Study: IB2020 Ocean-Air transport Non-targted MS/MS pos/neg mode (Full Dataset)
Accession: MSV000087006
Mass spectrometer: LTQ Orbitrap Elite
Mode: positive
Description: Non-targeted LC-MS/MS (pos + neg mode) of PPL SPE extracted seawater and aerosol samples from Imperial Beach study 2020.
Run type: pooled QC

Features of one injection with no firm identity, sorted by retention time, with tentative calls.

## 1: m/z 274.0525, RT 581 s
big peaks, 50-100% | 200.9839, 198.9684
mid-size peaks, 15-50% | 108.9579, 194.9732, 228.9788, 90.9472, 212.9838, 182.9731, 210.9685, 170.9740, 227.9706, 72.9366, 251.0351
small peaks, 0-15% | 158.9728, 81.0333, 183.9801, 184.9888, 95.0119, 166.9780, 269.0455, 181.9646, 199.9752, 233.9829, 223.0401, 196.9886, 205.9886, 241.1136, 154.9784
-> Likely inorganic or metal-containing ion. (p = 0.80)

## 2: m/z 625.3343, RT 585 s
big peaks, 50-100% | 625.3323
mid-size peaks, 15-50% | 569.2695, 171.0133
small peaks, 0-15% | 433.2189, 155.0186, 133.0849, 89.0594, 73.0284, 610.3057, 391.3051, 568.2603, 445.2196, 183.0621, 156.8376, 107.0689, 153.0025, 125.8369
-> Formula candidates: C34H50NaO9+, score 0.35. Losses from the precursor: C4H8 to 569.2695.

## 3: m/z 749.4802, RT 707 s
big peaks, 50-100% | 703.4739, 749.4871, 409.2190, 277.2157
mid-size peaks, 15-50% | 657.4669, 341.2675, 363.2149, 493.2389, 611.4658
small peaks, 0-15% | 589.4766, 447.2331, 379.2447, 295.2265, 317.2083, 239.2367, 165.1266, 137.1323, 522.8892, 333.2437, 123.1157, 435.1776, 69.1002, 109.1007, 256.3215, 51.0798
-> Formula candidates: C40H70NaO11+, score 0.45; C46H69O6S+, score 0.10. Losses from the precursor: CH2O2 to 703.4739.

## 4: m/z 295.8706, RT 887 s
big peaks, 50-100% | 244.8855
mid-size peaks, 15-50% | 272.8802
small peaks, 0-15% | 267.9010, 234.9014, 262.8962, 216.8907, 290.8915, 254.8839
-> Likely inorganic or metal-containing ion. (p = 0.80)

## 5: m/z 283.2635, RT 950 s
big peaks, 50-100% | 283.2629 [precursor]
mid-size peaks, 15-50% | 265.2545, 109.1013 [C8H13+], 95.0855 [C7H11+], 135.1172 [C10H15+]
small peaks, 0-15% | 83.0857 [C6H11+], 121.1012 [C9H13+], 97.1017 [C7H13+], 107.0855 [C8H11+], 81.0701 [C6H9+], 107.0923, 94.8635, 149.1319 [C11H17+], 175.8074, 205.1959, 111.0807 [C7H11O+], 246.1917, 83.0797, 82.9906
-> Ion C18H35O2+, likely [M+H]+ of C18H34O2; structure open. (p = 0.91)
